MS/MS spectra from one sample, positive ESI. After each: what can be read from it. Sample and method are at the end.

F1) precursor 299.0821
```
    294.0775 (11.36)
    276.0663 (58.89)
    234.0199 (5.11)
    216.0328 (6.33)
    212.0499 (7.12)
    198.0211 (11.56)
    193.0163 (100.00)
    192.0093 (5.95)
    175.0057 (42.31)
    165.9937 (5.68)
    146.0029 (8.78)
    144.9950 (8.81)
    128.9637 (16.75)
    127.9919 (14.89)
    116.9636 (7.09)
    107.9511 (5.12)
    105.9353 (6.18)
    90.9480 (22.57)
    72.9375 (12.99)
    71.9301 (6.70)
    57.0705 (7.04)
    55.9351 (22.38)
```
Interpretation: Reads as iron adduct ion (FeC12H21NO4+). tR 1.8 min.

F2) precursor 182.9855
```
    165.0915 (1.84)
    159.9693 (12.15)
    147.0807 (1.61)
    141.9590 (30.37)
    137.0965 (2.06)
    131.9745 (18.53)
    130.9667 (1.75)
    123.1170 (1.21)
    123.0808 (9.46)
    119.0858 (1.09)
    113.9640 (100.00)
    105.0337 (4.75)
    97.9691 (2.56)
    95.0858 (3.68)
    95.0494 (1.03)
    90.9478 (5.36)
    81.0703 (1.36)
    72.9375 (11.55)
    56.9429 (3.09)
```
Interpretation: Reads as inorganic or metal-containing ion. tR 2.0 min.

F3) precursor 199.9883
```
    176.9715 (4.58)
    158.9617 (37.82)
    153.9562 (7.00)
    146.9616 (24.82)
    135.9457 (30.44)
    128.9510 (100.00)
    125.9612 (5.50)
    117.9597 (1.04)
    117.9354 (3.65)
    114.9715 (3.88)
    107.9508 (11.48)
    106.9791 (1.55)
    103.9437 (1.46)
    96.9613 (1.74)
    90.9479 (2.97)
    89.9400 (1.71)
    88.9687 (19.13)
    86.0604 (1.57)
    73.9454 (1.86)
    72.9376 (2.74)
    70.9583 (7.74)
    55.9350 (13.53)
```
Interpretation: Reads as inorganic or metal-containing ion. tR 2.0 min.

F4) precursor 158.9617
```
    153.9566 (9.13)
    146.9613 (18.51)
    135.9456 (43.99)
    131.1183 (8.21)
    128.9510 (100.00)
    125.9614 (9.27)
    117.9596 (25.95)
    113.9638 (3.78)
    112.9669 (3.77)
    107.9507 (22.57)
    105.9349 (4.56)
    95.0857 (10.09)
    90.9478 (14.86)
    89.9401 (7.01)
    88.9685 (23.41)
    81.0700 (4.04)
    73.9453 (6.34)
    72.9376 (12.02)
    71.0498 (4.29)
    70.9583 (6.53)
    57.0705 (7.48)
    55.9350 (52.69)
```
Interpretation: Reads as inorganic or metal-containing ion. tR 2.1 min.

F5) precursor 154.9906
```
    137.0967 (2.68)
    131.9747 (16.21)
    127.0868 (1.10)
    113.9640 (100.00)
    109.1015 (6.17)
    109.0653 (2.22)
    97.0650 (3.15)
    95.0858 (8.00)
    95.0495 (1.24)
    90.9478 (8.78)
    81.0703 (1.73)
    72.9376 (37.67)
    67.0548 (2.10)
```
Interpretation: Reads as inorganic or metal-containing ion. tR 2.3 min.

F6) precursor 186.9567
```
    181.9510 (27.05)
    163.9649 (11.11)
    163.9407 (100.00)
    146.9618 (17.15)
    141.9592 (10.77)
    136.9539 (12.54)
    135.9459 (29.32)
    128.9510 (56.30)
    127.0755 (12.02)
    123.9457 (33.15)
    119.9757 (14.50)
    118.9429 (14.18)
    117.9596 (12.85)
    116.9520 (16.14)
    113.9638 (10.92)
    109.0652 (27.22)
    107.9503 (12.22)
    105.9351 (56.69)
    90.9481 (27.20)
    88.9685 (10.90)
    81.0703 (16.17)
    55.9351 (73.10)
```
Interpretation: Reads as inorganic or metal-containing ion. tR 2.5 min.

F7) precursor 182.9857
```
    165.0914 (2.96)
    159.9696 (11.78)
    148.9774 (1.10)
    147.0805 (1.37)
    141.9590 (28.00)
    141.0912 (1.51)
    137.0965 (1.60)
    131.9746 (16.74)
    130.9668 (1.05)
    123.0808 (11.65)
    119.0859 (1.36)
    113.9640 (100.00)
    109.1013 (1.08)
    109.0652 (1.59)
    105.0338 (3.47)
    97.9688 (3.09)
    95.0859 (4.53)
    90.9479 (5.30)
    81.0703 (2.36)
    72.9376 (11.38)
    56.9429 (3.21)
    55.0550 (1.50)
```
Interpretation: Reads as inorganic or metal-containing ion. tR 2.6 min.

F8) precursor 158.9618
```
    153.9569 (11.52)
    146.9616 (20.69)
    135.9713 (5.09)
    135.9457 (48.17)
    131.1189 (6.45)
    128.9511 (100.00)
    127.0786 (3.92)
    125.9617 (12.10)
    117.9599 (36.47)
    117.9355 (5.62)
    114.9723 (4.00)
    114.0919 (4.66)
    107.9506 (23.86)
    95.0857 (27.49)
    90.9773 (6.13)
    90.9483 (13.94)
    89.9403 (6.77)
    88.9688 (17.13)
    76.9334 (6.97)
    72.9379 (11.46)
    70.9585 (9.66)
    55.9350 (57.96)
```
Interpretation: Reads as inorganic or metal-containing ion. tR 2.6 min.

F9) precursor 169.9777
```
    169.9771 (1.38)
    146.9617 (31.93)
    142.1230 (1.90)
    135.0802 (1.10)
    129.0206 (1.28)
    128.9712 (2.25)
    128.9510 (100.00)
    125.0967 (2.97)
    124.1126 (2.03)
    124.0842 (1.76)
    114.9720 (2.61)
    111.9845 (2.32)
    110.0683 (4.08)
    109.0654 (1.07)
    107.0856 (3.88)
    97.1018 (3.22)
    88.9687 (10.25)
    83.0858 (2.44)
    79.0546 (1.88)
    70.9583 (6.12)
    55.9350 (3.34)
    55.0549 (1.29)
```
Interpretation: Reads as inorganic or metal-containing ion. tR 2.7 min.

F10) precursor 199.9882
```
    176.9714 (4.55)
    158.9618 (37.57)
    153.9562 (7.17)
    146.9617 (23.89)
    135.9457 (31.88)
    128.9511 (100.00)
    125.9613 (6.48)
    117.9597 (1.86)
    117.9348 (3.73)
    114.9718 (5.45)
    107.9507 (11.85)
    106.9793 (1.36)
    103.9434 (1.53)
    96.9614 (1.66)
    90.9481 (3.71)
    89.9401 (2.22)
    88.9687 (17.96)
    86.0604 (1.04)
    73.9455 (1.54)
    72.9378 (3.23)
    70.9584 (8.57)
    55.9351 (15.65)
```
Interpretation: Reads as inorganic or metal-containing ion. tR 2.7 min.

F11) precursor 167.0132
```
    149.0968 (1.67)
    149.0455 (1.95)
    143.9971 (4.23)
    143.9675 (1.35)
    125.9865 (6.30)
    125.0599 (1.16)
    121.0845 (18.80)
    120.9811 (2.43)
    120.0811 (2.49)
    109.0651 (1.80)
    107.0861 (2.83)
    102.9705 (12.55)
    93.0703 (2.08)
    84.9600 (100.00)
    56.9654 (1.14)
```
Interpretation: Reads as inorganic or metal-containing ion. tR 2.9 min.

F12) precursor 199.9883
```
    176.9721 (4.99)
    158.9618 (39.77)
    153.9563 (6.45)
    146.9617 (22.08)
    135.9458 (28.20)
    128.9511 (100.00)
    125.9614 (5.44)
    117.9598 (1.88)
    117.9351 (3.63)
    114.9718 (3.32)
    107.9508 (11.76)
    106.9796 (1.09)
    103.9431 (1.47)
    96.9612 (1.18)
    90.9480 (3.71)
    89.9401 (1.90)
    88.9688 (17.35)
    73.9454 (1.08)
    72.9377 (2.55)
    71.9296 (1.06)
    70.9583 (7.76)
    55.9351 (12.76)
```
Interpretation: Reads as inorganic or metal-containing ion. tR 3.1 min.

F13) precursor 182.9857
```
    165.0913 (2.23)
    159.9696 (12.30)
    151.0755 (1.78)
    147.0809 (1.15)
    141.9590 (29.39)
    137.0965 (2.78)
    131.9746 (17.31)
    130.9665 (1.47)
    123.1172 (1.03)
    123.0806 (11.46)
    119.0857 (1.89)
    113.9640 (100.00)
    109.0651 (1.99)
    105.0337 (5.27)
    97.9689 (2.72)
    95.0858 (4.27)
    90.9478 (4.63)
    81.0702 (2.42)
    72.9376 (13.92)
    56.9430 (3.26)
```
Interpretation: Reads as inorganic or metal-containing ion. tR 3.1 min.

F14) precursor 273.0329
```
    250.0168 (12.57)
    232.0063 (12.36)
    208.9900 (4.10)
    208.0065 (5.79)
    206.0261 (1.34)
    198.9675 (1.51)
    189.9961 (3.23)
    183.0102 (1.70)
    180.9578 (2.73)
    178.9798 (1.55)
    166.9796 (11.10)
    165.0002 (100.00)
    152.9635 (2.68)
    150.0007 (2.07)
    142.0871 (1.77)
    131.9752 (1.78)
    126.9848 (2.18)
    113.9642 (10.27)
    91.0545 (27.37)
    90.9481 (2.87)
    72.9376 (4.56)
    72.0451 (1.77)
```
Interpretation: Reads as iron adduct ion (FeC12H13N2O2+). tR 3.2 min.

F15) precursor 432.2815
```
    415.2543 (10.37) [C18H39O10+ (NH3 lost)]
    340.0728 (2.01)
    283.1747 (3.27)
    221.1395 (2.58)
    177.1125 (10.66) [C8H17O4+ (*CCOCCOCCOCCO)]
    170.8111 (1.85)
    163.9286 (2.42)
    133.0863 (55.18) [C6H13O3+ (*CCOCCOCCO)]
    89.0600 (100.00) [C4H9O2+ (*CCOCCO)]
    87.0446 (6.04) [C4H7O2+]
```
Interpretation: Likely Nonaethylene glycol, OCCOCCOCCOCCOCCOCCOCCOCCOCCO (C18H38O10, [M+NH4]+). tR 3.2 min.
Ranked candidates for C18H38O10 [M+NH4]+: Nonaethylene glycol, OCCOCCOCCOCCOCCOCCOCCOCCOCCO 88%; not listed 12%

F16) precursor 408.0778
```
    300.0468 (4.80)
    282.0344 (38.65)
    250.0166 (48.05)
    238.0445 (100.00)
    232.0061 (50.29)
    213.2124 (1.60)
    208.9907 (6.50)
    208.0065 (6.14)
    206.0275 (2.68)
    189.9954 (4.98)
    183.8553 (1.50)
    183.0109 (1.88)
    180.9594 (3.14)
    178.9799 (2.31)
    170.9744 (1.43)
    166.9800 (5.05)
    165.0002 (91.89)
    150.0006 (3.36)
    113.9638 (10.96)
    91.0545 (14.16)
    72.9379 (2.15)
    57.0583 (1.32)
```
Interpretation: Reads as iron adduct ion (FeC14H26NO7S+). tR 3.2 min.

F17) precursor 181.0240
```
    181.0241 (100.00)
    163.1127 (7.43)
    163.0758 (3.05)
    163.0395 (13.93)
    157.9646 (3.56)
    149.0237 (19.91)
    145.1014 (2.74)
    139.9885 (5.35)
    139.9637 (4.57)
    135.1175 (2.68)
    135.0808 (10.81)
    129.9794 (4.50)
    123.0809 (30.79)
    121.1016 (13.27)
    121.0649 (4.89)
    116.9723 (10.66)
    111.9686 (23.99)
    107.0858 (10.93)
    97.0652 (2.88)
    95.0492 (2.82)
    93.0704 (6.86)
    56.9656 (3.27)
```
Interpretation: Reads as inorganic or metal-containing ion. A better scan would help confirm this. tR 3.2 min.

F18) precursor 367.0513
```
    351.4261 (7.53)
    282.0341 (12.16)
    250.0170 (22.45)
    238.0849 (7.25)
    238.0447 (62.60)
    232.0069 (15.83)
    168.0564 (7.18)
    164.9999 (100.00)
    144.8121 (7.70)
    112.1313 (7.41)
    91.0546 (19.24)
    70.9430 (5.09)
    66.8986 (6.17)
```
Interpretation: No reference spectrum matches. Ranked ion formulas (unconfirmed): C17H11N4O4S+ 0.08. Fragments with one fitting formula: 91.0546 C7H7+. Possible markers: 91.0546 (benzyl or tropylium). tR 3.3 min.

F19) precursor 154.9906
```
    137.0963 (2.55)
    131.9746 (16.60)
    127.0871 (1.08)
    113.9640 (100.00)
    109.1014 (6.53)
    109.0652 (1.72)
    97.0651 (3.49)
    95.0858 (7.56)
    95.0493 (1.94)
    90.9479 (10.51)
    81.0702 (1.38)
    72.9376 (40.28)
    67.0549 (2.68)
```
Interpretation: Reads as inorganic or metal-containing ion. tR 3.5 min.

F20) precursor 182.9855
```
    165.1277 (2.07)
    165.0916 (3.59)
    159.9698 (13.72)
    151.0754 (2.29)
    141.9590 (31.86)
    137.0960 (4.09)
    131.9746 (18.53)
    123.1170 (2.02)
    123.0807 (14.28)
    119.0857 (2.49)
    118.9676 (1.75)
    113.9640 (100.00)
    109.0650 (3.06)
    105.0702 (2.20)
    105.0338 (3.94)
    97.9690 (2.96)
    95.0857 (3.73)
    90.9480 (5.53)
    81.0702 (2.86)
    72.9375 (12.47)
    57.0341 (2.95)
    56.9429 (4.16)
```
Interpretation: Reads as inorganic or metal-containing ion. tR 3.6 min.

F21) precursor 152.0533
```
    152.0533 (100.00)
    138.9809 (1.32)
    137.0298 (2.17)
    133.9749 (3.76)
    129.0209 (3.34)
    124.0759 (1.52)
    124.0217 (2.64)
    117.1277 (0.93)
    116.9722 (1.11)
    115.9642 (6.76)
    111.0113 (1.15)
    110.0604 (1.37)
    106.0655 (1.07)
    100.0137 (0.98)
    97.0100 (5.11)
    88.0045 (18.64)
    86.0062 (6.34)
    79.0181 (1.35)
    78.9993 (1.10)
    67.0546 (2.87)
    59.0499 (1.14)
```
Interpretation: Best ion formula, uncertain: C8H10NS+. tR 3.6 min.

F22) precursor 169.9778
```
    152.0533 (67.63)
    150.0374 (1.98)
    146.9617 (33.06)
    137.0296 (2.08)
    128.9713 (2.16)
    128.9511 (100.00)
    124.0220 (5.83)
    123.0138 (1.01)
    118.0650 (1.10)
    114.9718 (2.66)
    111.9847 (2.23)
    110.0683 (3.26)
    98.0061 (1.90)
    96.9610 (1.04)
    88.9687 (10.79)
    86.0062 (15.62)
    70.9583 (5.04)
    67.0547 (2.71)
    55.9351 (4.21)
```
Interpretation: Reads as inorganic or metal-containing ion. tR 3.7 min.

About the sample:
Source given for the study: AH 48
Instrument: Q Exactive
Dataset: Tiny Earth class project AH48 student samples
Tags: Tiny Earth, AH 48, student experiment
Repository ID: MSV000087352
